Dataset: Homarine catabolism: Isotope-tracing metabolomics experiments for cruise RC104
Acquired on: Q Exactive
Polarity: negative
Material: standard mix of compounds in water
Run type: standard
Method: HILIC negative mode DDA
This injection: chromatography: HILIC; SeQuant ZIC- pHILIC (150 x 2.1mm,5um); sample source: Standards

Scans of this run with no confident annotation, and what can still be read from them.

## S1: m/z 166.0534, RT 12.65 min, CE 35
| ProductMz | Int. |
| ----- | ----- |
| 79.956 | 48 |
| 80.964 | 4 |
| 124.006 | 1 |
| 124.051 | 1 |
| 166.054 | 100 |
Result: Tentative formulas, best first: C5H12NO3S- (score 0.46, explains 48%). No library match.

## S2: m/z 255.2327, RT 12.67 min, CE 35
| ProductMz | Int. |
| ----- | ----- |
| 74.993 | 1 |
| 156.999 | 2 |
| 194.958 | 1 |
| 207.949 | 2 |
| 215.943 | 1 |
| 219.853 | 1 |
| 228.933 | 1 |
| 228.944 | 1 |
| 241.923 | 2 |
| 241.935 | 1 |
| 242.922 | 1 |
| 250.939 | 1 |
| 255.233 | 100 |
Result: Ion formula probably C16H31O2-. A better scan would help confirm this.

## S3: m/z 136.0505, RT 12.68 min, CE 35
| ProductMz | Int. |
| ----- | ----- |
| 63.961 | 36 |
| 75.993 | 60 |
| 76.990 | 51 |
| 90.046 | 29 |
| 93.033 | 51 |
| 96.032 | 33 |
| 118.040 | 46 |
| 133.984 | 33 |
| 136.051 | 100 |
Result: Ion formula probably C6H6N3O-. A better scan would help confirm this.
